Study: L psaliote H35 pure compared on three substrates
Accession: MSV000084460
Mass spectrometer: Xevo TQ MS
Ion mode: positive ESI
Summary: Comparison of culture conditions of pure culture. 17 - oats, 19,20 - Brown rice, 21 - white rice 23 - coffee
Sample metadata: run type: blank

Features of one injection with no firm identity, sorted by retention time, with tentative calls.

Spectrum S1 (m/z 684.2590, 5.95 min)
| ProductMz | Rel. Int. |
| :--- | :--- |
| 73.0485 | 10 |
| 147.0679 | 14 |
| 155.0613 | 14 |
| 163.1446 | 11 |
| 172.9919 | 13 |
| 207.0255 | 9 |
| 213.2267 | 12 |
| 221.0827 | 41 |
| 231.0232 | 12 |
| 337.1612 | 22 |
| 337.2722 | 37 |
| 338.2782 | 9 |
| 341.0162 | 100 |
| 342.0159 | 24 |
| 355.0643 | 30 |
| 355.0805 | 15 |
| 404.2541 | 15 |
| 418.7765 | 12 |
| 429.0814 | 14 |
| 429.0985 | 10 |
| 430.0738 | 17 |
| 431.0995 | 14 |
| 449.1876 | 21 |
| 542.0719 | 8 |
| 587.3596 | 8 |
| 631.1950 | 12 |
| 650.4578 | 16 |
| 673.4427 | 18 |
Not annotated.

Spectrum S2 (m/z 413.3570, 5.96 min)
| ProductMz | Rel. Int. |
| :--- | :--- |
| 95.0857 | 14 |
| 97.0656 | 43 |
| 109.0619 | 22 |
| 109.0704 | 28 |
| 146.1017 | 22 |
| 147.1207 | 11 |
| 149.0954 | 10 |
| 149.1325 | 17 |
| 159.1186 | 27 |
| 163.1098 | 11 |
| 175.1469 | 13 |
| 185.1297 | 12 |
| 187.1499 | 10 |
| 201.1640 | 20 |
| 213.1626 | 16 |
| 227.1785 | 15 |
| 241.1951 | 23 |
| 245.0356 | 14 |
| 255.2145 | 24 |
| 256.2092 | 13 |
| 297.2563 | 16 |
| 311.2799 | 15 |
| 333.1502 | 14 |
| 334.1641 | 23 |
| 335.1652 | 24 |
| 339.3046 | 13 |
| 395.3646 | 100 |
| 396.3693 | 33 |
No confident match or formula.

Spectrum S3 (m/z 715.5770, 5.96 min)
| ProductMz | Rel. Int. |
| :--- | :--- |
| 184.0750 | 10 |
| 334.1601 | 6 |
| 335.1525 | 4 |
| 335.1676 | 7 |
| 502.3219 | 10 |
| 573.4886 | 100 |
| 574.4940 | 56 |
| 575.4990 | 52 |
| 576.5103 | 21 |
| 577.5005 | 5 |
Best ion formula, uncertain: C40H80N2O6P+.

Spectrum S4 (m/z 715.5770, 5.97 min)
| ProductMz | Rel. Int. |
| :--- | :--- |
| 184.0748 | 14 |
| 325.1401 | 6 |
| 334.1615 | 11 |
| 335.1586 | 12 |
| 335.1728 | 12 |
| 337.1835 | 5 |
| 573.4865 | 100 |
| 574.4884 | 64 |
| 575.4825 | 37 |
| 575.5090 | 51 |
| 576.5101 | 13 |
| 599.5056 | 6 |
Best ion formula, uncertain: C40H80N2O6P+.

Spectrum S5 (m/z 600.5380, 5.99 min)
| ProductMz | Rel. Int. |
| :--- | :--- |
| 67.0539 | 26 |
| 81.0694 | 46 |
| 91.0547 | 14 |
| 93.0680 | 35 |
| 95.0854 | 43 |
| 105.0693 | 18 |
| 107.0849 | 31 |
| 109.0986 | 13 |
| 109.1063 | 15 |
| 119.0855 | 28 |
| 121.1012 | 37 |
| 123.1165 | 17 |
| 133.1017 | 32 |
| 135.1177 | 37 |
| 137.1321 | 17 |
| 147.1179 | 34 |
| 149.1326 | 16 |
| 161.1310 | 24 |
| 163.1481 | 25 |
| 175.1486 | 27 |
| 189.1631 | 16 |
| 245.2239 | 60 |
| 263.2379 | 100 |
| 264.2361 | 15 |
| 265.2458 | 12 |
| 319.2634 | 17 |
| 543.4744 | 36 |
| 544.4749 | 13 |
No confident match or formula.

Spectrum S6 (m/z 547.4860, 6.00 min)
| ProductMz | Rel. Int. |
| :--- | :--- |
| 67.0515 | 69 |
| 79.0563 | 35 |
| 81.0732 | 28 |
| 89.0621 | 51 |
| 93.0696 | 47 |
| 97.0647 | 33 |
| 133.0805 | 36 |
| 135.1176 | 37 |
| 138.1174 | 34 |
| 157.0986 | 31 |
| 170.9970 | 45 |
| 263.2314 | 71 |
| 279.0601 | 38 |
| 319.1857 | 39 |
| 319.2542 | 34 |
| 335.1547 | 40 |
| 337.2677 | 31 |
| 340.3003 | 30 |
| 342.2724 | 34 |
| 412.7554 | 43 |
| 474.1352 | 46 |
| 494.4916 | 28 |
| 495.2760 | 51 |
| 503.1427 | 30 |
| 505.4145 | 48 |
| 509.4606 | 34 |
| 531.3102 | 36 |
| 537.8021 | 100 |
Best ion formula, uncertain: C32H68O4P+. This scan alone may not settle the call.

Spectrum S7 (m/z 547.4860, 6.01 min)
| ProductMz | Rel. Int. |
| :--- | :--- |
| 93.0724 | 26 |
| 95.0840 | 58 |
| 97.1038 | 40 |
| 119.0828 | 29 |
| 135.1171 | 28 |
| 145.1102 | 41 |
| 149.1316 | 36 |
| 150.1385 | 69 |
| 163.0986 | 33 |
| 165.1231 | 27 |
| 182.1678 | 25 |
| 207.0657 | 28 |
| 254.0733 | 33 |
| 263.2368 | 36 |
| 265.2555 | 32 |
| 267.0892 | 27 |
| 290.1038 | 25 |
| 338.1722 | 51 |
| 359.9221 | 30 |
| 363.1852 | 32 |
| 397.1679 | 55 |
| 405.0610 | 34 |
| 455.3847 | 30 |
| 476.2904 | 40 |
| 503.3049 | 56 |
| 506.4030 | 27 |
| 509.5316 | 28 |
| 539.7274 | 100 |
Ion C32H68O4P+, likely [M+H]+ of C32H67O4P; structure open.

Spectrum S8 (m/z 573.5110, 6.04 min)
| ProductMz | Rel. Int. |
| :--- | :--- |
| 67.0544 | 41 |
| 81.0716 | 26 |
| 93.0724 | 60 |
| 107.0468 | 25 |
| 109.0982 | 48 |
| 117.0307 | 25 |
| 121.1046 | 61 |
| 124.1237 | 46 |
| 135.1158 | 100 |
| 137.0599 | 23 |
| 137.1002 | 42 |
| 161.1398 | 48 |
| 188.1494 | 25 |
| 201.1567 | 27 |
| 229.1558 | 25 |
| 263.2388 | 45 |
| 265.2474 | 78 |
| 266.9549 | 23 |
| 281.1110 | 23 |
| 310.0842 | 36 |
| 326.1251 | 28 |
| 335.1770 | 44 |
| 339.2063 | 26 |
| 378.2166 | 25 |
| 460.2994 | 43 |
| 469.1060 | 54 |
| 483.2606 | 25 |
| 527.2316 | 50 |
No annotation.

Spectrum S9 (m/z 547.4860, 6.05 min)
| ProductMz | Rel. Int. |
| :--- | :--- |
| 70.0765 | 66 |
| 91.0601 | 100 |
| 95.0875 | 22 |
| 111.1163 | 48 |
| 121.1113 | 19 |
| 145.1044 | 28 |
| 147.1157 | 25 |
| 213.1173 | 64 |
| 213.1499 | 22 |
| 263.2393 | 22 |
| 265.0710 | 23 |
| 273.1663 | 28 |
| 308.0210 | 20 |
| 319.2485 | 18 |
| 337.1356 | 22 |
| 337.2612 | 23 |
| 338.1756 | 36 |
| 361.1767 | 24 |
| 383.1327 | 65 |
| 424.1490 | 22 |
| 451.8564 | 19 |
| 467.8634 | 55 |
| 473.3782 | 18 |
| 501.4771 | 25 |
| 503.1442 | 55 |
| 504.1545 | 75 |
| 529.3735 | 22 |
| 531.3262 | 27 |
Best ion formula, uncertain: C32H68O4P+. This scan alone may not settle the call.

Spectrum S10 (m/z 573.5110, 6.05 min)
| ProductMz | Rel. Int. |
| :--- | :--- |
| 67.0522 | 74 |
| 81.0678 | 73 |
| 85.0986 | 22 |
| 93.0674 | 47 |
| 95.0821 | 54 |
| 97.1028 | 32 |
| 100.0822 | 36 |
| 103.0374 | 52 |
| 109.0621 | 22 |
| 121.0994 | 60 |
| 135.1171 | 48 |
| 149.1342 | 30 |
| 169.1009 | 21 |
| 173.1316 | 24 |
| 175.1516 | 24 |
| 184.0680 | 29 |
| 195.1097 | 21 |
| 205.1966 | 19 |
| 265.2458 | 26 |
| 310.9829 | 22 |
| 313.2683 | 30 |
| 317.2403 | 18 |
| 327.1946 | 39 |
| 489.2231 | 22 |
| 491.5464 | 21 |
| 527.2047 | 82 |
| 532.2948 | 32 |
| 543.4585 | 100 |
Unassigned.

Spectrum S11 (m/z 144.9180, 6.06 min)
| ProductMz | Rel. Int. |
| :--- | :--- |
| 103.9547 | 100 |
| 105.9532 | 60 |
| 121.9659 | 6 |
Likely inorganic or metal-containing ion. Estimated probability 0.80.

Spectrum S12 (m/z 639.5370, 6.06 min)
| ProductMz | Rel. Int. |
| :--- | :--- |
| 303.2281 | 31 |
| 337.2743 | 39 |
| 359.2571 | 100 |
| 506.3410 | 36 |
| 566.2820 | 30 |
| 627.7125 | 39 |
Best ion formula, uncertain: C42H71O4+.

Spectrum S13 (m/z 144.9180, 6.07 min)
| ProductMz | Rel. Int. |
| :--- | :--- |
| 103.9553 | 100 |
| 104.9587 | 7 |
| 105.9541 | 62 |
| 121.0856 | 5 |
Likely inorganic or metal-containing ion. Estimated probability 0.80.

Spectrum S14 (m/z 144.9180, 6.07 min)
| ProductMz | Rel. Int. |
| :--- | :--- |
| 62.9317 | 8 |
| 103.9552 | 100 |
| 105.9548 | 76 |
Likely inorganic or metal-containing ion. Estimated probability 0.80.

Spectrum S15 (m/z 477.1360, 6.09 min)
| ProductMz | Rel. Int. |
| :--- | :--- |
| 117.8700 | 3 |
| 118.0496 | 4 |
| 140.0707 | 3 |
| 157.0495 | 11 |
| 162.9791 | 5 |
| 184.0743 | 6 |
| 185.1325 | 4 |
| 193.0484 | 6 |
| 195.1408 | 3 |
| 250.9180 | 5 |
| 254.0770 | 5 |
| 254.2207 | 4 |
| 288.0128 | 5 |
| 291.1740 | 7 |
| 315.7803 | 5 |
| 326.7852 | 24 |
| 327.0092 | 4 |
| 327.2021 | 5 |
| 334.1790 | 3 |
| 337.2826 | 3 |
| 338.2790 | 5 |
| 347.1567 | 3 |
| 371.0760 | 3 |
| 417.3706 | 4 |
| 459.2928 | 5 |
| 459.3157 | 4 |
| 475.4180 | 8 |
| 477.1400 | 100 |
No annotation.
